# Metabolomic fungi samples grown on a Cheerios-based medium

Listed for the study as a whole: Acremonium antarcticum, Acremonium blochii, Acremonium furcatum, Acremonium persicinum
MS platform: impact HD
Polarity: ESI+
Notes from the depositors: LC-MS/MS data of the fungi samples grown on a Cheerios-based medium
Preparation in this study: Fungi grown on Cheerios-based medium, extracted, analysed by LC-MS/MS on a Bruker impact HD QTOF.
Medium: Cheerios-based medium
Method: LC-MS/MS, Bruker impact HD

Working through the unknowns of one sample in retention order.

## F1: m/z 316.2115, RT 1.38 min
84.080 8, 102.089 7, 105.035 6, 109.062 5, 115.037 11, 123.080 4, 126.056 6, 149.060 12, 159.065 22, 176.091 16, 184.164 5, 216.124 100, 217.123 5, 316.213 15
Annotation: The ion is C16H30NO5+. A better scan would help confirm this.

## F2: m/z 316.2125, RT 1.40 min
84.078 4, 85.063 5, 99.043 17 "C5H7O2+", 102.090 15 "C5H12NO+", 105.032 11 "C7H5O+", 111.075 4, 115.039 11 "C5H7O3+", 123.119 9, 133.096 5, 149.059 11 "C9H9O2+", 159.064 38 "C7H11O4+", 176.092 24, 216.122 100 "C10H18NO4+", 217.125 6, 316.210 28 "C16H30NO5+ (precursor)"
Annotation: Tentatively COC(=O)CCC(=O)OCCN1C(C)(C)CC(O)CC1(C)C (C16H29NO5, [M+H]+).
Possible structures for C16H29NO5 [M+H]+ (probability): COC(=O)CCC(=O)OCCN1C(C)(C)CC(O)CC1(C)C: 54%; C=C(CC(=O)OC)OOCCN1C(C)(C)CC(O)CC1(C)C: 6%; COC(=O)CCC(=O)OCCN1C(C)(C)CCC(O)C1(C)C: 3%; not listed: 37%

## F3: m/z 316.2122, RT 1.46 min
81.070 4 "C6H9+", 99.044 10 "C5H7O2+", 102.091 16 "C5H12NO+", 115.039 22 "C5H7O3+", 123.079 4, 123.118 7, 144.063 4, 149.059 7 "C9H9O2+", 159.064 52 "C7H11O4+", 176.093 21, 216.123 100 "C10H18NO4+", 217.128 13, 316.213 32 "C16H30NO5+ (precursor)"
Annotation: Tentatively COC(=O)CCC(=O)OCCN1C(C)(C)CC(O)CC1(C)C (C16H29NO5, [M+H]+).
Possible structures for C16H29NO5 [M+H]+ (probability): COC(=O)CCC(=O)OCCN1C(C)(C)CC(O)CC1(C)C: 53%; C=C(CC(=O)OC)OOCCN1C(C)(C)CC(O)CC1(C)C: 6%; COC(=O)CCC(=O)OCCN1C(C)(C)CCC(O)C1(C)C: 3%; not listed: 38%

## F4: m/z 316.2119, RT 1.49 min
85.062 9, 99.045 16 "C5H7O2+", 102.090 15, 115.038 18 "C5H7O3+", 123.117 5 "C9H15+", 149.059 9 "C9H9O2+", 159.065 46 "C7H11O4+", 160.069 5, 176.091 15 "C7H14NO4+", 216.123 100 "C10H18NO4+", 217.128 12, 260.148 4 "C12H22NO5+ (C4H8 lost)", 316.213 31 "C16H30NO5+ (precursor)"
Annotation: Tentatively COC(=O)CCC(=O)OCCN1C(C)(C)CC(O)CC1(C)C (C16H29NO5, [M+H]+).
Possible structures for C16H29NO5 [M+H]+ (probability): COC(=O)CCC(=O)OCCN1C(C)(C)CC(O)CC1(C)C: 53%; C=C(CC(=O)OC)OOCCN1C(C)(C)CC(O)CC1(C)C: 6%; COC(=O)CCC(=O)OCCN1C(C)(C)CCC(O)C1(C)C: 3%; not listed: 38%

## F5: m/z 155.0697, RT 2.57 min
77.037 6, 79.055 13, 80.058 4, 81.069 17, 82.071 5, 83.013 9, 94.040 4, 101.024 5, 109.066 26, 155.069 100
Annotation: Ion formula probably C8H11O3+. A better scan would help confirm this.

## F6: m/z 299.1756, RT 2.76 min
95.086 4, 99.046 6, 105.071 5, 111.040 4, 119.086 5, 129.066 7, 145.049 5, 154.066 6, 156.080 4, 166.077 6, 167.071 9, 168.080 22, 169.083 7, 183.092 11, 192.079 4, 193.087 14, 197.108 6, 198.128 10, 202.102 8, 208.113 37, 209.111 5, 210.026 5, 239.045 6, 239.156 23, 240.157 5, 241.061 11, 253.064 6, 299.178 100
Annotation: Losses from the precursor: C3H9NO2 to 208.113. Fragments with one fitting formula: 156.080 C11H10N+, 119.086 C9H11+, 95.086 C7H11+. Formula: undetermined. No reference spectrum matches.

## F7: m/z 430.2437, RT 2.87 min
99.043 7 "C5H7O2+", 102.092 6, 115.039 14 "C5H7O3+ (piece *C(=O)CCC(=O)OC)", 123.117 17 "C9H15+", 159.064 32 "C7H11O4+ (piece *CCOC(=O)CCC(=O)OC)", 216.123 100 "C10H18NO4+", 217.126 9, 242.141 5, 430.247 11 "C21H36NO8+ (precursor)"
Annotation: [M+H]+ of C21H35NO8, probably COC(=O)CCC(=O)OCCN1C(C)(C)CC(OC(=O)CCC(=O)OC)CC1(C)C.
Possible structures for C21H35NO8 [M+H]+ (probability): COC(=O)CCC(=O)OCCN1C(C)(C)CC(OC(=O)CCC(=O)OC)CC1(C)C: 78%; not listed: 22%

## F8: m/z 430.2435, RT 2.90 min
81.071 4, 99.044 7 "C5H7O2+", 102.091 5 "C5H12NO+", 115.038 11 "C5H7O3+ (piece *C(=O)CCC(=O)OC)", 123.116 18 "C9H15+", 159.065 31 "C7H11O4+ (piece *CCOC(=O)CCC(=O)OC)", 176.093 5, 216.123 100 "C10H18NO4+", 217.126 13, 242.139 5, 430.243 9 "C21H36NO8+ (precursor)"
Annotation: [M+H]+ of C21H35NO8, probably COC(=O)CCC(=O)OCCN1C(C)(C)CC(OC(=O)CCC(=O)OC)CC1(C)C. Likely class: Carboxylic acids and derivatives.
Possible structures for C21H35NO8 [M+H]+ (probability): COC(=O)CCC(=O)OCCN1C(C)(C)CC(OC(=O)CCC(=O)OC)CC1(C)C: 78%; not listed: 22%

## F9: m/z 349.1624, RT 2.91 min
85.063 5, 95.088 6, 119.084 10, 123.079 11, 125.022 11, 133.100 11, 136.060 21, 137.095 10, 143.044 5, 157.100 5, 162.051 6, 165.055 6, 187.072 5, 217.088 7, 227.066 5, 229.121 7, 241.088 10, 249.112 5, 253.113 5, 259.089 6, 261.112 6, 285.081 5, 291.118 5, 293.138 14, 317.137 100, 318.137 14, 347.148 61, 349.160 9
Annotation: Ion formula probably C17H26NaO6+. This ion alone may not settle the call.

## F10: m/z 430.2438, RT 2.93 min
99.043 7 "C5H7O2+", 102.091 8 "C5H12NO+", 115.038 16 "C5H7O3+ (piece *C(=O)CCC(=O)OC)", 123.116 15 "C9H15+", 159.064 40 "C7H11O4+ (piece *CCOC(=O)CCC(=O)OC)", 176.092 5 "C7H14NO4+", 216.123 100 "C10H18NO4+", 217.127 12, 242.138 5 "C12H20NO4+", 430.244 11 "C21H36NO8+ (precursor)"
Annotation: [M+H]+ of C21H35NO8, probably COC(=O)CCC(=O)OCCN1C(C)(C)CC(OC(=O)CCC(=O)OC)CC1(C)C. Likely class: Carboxylic acids and derivatives.
Possible structures for C21H35NO8 [M+H]+ (probability): COC(=O)CCC(=O)OCCN1C(C)(C)CC(OC(=O)CCC(=O)OC)CC1(C)C: 78%; not listed: 22%

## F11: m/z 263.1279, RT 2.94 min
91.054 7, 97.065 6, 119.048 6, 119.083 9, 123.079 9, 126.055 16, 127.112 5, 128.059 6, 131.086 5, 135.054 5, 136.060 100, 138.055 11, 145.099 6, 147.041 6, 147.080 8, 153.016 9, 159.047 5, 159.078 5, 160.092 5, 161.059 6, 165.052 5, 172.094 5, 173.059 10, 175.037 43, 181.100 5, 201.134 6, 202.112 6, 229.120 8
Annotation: Ion formula probably C15H19O4+. Much of the strong signal is not assigned to this ion.

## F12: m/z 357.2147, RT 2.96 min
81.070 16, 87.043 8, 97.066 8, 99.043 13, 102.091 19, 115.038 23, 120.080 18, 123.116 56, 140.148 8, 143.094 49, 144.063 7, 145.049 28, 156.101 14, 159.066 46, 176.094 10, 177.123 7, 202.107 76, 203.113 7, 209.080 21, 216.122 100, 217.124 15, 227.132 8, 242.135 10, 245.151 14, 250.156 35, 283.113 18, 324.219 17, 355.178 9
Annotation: Likely magnesium adduct ion: MgC17H34N2O2Cl+.

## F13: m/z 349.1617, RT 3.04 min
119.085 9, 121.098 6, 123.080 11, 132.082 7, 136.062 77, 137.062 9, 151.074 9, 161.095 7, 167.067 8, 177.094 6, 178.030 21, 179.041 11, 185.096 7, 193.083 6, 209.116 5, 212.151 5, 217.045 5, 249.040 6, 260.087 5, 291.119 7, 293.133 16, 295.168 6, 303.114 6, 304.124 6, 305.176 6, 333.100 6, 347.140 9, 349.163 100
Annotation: Fragments with one fitting formula: 123.080 C8H11O+, 119.085 C9H11+. Formula: undetermined. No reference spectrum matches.

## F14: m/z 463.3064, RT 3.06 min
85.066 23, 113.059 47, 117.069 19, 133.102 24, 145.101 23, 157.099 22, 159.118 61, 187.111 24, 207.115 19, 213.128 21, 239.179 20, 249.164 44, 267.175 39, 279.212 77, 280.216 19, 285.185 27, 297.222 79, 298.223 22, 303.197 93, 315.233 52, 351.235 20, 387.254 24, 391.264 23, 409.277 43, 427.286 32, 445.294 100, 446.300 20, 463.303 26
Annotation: Ion formula probably C27H43O6+. A better scan would help confirm this.

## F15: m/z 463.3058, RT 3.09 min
113.060 6 "C6H9O2+", 123.079 5 "C8H11O+", 133.100 13 "C10H13+", 143.084 5 "C11H11+", 145.100 6 "C11H13+", 149.095 9 "C10H13O+", 157.102 6, 169.100 5 "C13H13+", 193.100 6 "C15H13+", 207.116 10 "C16H15+", 209.132 7 "C16H17+", 223.150 5, 234.140 5, 239.177 8 "C18H23+", 249.163 47 "C19H21+", 250.167 10, 257.190 5 "C18H25O+", 267.174 100, 268.178 26, 279.209 7, 285.185 97 "C19H25O2+", 286.188 16, 303.195 38 "C19H27O3+", 304.201 6, 344.181 5, 387.253 10, 445.296 17, 463.306 7 "C27H43O6+ (precursor)"
Annotation: Ion C27H43O6+, likely [M+H]+ of C27H42O6; structure open. Likely class: Steroids and steroid derivatives.

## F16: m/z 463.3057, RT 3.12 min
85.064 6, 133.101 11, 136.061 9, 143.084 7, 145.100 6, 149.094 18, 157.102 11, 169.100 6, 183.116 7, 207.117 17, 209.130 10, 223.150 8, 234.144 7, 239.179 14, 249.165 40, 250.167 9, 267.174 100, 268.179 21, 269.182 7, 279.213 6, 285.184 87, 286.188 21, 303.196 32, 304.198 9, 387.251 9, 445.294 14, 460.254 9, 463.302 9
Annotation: Ion formula probably C27H43O6+. A better scan would help confirm this.

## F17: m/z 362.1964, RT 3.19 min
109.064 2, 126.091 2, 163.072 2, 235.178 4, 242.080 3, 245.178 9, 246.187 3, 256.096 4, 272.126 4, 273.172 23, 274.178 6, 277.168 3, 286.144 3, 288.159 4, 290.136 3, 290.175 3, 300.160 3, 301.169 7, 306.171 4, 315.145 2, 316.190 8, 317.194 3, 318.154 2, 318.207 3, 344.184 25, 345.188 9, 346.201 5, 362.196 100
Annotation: The ion is C20H28NO5+.

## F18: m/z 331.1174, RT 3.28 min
158.072 4, 159.079 9 "C11H11O+", 173.095 6 "C12H13O+", 183.079 8 "C13H11O+", 201.090 29 "C13H13O2+", 202.095 11, 205.086 10, 215.106 10 "C14H15O2+", 216.115 6, 217.087 6, 217.123 5, 243.100 8 "C15H15O3+ (C3H4O3 lost)", 244.108 11 "C15H16O3+•", 245.115 5, 257.114 5, 259.133 100 "C16H19O3+ (C2O3 lost)", 260.133 16, 261.110 12 "C15H17O4+ (C3H2O2 lost)", 271.097 17, 285.109 8, 287.128 5 "C17H19O4+ (CO2 lost)", 303.124 6, 331.117 52 "C18H19O6+ (precursor)"
Annotation: Ion C18H19O6+, likely [M+H]+ of C18H18O6; structure open.

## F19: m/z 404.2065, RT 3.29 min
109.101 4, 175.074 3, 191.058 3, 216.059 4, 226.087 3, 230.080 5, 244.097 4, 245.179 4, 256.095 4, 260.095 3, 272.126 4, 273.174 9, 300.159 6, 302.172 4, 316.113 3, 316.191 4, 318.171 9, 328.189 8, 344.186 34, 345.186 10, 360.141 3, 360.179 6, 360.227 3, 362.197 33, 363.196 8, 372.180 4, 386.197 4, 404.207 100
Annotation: Losses from the precursor: CH4O to 372.180. Fragments with one fitting formula: 109.101 C8H13+. Formula: undetermined. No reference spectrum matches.
